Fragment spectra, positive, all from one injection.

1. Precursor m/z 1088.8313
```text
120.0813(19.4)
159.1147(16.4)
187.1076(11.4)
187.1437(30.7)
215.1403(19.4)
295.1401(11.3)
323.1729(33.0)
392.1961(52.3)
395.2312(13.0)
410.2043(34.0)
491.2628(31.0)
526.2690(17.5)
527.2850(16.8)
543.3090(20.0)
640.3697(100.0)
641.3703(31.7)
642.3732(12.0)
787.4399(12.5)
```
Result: Small ions: 120.0813 C8H10N+. Possible markers: 120.0813 (phenylalanine immonium). No confident formula. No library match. Eluted at 302 s.

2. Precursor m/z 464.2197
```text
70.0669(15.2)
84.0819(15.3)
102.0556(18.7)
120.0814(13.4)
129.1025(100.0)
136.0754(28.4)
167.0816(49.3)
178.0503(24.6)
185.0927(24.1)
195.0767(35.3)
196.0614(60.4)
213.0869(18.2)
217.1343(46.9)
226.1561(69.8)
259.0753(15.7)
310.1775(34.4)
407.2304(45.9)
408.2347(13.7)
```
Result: Small ions: 120.0814 C8H10N+, 102.0556 C4H8NO2+, 84.0819 C5H10N+. Possible markers: 84.0819 (lysine or pipecolate immonium). Formula candidates: C26H30N3O5+, score 0.19. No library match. Eluted at 182 s.

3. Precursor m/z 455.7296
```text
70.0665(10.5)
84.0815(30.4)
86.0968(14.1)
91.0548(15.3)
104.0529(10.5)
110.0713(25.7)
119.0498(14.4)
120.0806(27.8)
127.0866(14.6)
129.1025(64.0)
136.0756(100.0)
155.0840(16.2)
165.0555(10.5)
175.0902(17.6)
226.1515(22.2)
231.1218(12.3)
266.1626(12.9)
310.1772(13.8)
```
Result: Small ions: 91.0548 C7H7+, 86.0968 C5H12N+, 84.0815 C5H10N+, 70.0665 C4H8N+. Possible markers: 91.0548 (benzyl or tropylium), 84.0815 (lysine or pipecolate immonium). No confident formula. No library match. Eluted at 172 s.

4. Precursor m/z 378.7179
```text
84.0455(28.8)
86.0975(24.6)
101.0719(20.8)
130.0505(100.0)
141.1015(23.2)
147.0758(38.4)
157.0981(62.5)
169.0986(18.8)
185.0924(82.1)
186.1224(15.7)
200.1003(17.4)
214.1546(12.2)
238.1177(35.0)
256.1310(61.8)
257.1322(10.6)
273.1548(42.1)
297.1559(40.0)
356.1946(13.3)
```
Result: Small ions: 147.0758 C5H11N2O3+, 130.0505 C5H8NO3+, 101.0719 C4H9N2O+, 86.0975 C5H12N+, 84.0455 C4H6NO+. Possible markers: 86.0975 (leucine or isoleucine immonium), 84.0455 (glutamate or glutamine fragment). No confident formula. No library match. Eluted at 184 s.

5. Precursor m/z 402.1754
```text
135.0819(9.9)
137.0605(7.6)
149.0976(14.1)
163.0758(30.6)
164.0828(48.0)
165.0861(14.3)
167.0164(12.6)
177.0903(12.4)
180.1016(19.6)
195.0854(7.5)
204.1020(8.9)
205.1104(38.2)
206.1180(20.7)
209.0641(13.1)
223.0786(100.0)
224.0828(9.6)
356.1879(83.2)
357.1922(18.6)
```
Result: Formula candidates: C22H28NO4S+, score 0.57. Top candidate: [M+H]+ of C22H27NO4S. Under C22H28NO4S+: fragments: 356.1879 C21H26NO4+, 223.0786 C12H15O2S+, 209.0641 C11H13O2S+, 206.1180 C12H16NO2+, 204.1020 C12H14NO2+, 195.0854 C11H15OS+, 180.1016 C10H14NO2+, 177.0903 C11H13O2+, 167.0164 C8H7O2S+, 163.0758 C10H11O2+, 149.0976 C10H13O+, 137.0605 C8H9O2+, 135.0819 C9H11O+. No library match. Eluted at 397 s.

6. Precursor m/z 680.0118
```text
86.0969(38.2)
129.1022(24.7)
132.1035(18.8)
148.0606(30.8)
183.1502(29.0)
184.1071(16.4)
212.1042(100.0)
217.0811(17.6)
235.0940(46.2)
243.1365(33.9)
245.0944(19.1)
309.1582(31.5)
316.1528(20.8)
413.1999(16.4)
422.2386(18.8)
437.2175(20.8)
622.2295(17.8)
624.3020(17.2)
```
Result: Small ions: 132.1035 C6H14NO2+, 86.0969 C5H12N+. Possible markers: 86.0969 (leucine or isoleucine immonium). No confident formula. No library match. Eluted at 191 s.

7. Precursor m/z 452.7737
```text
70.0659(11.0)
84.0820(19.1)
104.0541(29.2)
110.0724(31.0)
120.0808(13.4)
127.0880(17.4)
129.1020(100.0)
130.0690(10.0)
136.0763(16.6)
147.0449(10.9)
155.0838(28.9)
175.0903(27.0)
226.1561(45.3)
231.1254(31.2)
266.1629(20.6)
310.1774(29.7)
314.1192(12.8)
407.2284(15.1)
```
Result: Small ions: 127.0880 C6H11N2O+, 120.0808 C8H10N+, 84.0820 C5H10N+, 70.0659 C4H8N+. Possible markers: 84.0820 (lysine or pipecolate immonium). No confident formula. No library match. Eluted at 185 s.

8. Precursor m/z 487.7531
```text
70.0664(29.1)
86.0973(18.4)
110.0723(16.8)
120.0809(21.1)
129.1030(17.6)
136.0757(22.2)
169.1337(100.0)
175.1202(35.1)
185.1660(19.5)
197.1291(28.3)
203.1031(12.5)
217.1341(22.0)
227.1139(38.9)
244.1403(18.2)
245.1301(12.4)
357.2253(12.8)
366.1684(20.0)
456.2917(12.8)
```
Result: Small ions: 120.0809 C8H10N+, 86.0973 C5H12N+, 70.0664 C4H8N+. Possible markers: 120.0809 (phenylalanine immonium), 86.0973 (leucine or isoleucine immonium), 70.0664 (proline immonium). No confident formula. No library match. Eluted at 176 s.

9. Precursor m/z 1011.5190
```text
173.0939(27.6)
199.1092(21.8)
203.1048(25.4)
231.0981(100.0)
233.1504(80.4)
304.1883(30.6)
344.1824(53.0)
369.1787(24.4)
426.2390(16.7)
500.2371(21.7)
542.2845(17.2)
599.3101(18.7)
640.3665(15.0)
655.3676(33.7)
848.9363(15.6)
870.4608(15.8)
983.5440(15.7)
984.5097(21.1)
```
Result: Precursor loses HCN to 984.5097. No confident formula. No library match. Eluted at 248 s.

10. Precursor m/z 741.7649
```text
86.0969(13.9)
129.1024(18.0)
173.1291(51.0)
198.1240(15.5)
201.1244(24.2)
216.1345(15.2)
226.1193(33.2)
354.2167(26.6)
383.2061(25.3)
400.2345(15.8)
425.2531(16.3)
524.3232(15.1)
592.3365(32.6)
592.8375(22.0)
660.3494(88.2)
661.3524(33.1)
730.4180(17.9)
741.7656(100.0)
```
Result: Small ions: 86.0969 C5H12N+. Possible markers: 86.0969 (leucine or isoleucine immonium). No confident formula. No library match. Eluted at 193 s.

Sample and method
Organism: Mus musculus
Mass spectrometer: impact
This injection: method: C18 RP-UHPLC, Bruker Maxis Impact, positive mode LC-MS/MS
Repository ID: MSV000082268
